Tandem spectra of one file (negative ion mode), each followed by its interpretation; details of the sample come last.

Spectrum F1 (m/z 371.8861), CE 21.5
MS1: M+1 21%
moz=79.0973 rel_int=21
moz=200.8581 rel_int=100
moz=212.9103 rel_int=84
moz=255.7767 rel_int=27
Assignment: Likely inorganic or metal-containing ion. Retention time: 2345 s.

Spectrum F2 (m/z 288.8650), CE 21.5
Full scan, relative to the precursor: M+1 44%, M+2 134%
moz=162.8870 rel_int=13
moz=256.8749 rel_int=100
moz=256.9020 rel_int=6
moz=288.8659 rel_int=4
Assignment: Likely inorganic or metal-containing ion. This scan alone may not settle the call. Retention time: 2298 s.

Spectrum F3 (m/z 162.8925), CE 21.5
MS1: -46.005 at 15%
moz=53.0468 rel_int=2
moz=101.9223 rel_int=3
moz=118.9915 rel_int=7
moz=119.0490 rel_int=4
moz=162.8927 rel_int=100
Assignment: Likely inorganic or metal-containing ion. This scan alone may not settle the call. Retention time: 2025 s.

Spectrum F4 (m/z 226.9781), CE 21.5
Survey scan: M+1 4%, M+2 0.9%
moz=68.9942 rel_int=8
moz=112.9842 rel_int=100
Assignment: Likely inorganic or metal-containing ion. This scan alone may not settle the call. Retention time: 2061 s.

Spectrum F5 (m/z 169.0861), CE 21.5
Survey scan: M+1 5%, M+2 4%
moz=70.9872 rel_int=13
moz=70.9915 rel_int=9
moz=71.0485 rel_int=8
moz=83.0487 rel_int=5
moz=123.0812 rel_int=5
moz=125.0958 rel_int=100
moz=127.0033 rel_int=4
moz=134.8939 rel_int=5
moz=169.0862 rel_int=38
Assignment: Mass differences fit CO2 to 125.0958. Retention time: 2019 s.

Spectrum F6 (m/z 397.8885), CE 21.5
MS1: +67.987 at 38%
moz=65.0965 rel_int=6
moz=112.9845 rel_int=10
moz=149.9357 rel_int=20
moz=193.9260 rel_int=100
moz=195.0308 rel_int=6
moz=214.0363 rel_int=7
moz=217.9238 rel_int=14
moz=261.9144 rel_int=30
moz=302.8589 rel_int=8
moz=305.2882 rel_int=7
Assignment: Likely inorganic or metal-containing ion. Retention time: 2306 s.

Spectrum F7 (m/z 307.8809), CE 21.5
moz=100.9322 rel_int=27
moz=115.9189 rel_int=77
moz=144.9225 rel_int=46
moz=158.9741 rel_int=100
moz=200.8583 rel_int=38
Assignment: Likely inorganic or metal-containing ion. Retention time: 2336 s.

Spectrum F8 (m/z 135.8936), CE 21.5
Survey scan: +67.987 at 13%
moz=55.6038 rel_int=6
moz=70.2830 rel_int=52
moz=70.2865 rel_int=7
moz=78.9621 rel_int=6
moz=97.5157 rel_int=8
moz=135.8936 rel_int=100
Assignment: Likely inorganic or metal-containing ion. This scan alone may not settle the call. Retention time: 2338 s.

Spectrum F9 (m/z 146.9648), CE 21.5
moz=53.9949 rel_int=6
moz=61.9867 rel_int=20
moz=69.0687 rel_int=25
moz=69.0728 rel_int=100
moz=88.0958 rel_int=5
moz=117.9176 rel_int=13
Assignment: Likely inorganic or metal-containing ion. This scan alone may not settle the call. The spectrum may be mixed. Retention time: 2099 s.

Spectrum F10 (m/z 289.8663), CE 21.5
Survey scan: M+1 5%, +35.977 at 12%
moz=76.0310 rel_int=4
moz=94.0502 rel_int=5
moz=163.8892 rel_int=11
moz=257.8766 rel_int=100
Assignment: Likely inorganic or metal-containing ion. Retention time: 2299 s.

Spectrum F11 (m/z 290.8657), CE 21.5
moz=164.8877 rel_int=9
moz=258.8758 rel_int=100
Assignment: Likely inorganic or metal-containing ion. Retention time: 2141 s.

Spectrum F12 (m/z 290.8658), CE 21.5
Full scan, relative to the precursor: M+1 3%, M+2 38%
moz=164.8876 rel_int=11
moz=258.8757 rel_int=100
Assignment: Likely inorganic or metal-containing ion. Retention time: 1903 s.

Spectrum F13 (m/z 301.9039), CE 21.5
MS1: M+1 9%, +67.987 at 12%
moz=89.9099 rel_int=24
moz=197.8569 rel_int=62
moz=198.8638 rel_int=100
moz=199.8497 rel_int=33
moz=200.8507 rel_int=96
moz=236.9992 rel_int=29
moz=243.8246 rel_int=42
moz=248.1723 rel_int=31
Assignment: Likely inorganic or metal-containing ion. Retention time: 2362 s.

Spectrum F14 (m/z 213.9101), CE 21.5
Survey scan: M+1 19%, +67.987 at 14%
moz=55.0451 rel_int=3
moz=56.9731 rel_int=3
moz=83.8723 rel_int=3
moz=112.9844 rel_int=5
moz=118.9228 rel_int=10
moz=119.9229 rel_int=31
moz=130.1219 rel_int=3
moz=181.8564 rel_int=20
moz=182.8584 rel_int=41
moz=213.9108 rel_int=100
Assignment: Likely inorganic or metal-containing ion. Retention time: 2282 s.

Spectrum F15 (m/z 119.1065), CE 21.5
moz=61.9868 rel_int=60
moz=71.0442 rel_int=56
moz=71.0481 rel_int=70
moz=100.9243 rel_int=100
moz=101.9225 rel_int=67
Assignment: Likely inorganic or metal-containing ion. This scan alone may not settle the call. The spectrum may be mixed. Retention time: 2031 s.

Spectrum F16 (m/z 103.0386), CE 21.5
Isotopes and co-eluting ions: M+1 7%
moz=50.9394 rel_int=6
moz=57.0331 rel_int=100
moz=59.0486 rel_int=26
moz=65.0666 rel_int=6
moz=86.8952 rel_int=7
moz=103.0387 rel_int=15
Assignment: Mass differences fit CO2 to 59.0486, CH2O2 to 57.0331. Retention time: 1975 s.

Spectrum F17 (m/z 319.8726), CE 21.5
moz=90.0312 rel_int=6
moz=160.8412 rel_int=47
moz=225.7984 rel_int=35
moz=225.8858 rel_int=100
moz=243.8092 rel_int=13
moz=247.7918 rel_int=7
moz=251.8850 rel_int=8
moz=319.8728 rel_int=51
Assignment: Likely inorganic or metal-containing ion. Retention time: 1920 s.

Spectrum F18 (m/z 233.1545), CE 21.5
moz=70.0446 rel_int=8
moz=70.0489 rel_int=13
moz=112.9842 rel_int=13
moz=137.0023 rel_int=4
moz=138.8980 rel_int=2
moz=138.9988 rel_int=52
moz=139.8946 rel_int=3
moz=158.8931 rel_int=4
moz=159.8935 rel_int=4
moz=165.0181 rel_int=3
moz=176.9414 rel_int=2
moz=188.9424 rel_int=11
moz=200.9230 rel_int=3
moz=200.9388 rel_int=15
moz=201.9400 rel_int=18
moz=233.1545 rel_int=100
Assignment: Best ion formula, uncertain: C15H21O2-. This ion alone may not settle the call. Some main peaks are unassigned, so the spectrum may be mixed. The spectrum may be mixed. Retention time: 1901 s.

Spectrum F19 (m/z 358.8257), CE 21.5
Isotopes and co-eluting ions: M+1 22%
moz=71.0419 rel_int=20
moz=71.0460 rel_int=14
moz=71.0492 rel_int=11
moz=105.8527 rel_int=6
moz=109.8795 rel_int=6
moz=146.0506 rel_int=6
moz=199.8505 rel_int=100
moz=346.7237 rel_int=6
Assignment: Likely inorganic or metal-containing ion. This scan alone may not settle the call. Retention time: 2331 s.

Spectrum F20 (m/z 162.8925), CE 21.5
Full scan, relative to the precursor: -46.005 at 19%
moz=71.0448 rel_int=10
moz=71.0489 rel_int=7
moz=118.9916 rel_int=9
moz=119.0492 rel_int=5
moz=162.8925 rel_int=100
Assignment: Likely inorganic or metal-containing ion. This scan alone may not settle the call. Retention time: 1956 s.

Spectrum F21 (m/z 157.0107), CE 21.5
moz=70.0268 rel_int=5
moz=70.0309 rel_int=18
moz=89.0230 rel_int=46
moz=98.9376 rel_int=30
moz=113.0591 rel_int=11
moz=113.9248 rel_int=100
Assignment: Likely inorganic or metal-containing ion. The spectrum may be mixed. Retention time: 2307 s.

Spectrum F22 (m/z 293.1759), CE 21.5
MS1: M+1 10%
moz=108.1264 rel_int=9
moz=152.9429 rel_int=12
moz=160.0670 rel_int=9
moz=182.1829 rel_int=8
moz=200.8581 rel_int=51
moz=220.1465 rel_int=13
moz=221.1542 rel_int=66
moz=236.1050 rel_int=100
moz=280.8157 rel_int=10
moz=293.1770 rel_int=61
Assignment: Likely formula C17H26O4 ([M-H]-, ion C17H25O4-). This scan alone may not settle the call. Retention time: 2400 s.
Assigned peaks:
  220.1465 C14H20O2-•
  221.1542 C14H21O2- (loss of C3H4O2)
  236.1050 C13H16O4-•
  293.1770 C17H25O4- precursor
Possible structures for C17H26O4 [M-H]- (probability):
  33% CC(C)(C)C1=CC(O)(CCC(=O)O)C=C(C(C)(C)C)C1=O
  4% CCOC(=O)C1=CC(O)(C(C)(C)C)C(=O)C(C(C)(C)C)=C1
  4% (3,5-ditert-butyl-4-hydroxyphenyl) 3-hydroxypropanoate, CC(C)(C)c1cc(OC(=O)CCO)cc(C(C)(C)C)c1O
  59% something else

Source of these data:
Species: Solanum lycopersicum
Instrument: Thermo Q Exactive Plus Orbitrap
Strain: Moneymaker
Treatment: control (no waterlogging)
Extract: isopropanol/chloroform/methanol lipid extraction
Method: C30 reversed phase, negative mode
Material: roots
Title: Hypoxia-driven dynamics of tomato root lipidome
